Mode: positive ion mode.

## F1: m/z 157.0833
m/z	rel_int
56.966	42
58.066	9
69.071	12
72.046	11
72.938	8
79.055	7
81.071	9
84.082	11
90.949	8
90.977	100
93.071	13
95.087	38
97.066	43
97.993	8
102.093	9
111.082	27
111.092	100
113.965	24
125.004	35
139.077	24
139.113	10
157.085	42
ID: By mass alone: 111.092 C6H11N2+. RT = 0.8 min

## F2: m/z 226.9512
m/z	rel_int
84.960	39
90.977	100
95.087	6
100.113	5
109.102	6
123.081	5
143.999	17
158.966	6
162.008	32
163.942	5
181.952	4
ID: Reads as inorganic or metal-containing ion. RT = 0.9 min

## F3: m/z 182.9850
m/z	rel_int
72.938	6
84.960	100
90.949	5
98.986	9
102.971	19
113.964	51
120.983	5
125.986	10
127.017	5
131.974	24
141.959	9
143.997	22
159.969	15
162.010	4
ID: Reads as inorganic or metal-containing ion. This scan alone may not settle the call. RT = 0.9 min

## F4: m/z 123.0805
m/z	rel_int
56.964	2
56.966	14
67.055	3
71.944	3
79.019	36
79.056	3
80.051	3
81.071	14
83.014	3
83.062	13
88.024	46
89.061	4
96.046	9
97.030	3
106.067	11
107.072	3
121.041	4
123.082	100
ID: Neutral losses: C2H2O to 81.071. Ion C8H11O+, likely [M+H]+ of C8H10O; structure open. RT = 0.9 min

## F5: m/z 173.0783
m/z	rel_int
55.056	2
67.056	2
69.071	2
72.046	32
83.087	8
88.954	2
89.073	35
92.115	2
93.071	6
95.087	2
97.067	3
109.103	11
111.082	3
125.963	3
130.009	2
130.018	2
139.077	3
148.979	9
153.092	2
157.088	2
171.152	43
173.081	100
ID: Not annotated. RT = 0.8 min

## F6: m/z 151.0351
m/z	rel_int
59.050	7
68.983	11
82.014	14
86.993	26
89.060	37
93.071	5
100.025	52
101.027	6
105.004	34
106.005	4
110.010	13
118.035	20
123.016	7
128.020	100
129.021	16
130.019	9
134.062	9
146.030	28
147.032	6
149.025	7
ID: Likely magnesium adduct ion: MgC5H7N2O2+. RT = 0.9 min

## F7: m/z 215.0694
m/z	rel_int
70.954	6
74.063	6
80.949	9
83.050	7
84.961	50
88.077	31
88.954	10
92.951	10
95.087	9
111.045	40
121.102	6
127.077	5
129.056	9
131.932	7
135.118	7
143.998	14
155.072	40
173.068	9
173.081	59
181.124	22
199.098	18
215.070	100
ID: By mass alone: 127.077 C7H11O2+, 95.087 C7H11+, 88.077 C4H10NO+. RT = 0.8 min

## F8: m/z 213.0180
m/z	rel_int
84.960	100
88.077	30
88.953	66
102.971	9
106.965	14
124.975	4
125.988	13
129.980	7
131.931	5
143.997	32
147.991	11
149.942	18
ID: Reads as inorganic or metal-containing ion. RT = 0.8 min

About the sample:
Source given for the study: Law enforcement seizures, Powder
Preparation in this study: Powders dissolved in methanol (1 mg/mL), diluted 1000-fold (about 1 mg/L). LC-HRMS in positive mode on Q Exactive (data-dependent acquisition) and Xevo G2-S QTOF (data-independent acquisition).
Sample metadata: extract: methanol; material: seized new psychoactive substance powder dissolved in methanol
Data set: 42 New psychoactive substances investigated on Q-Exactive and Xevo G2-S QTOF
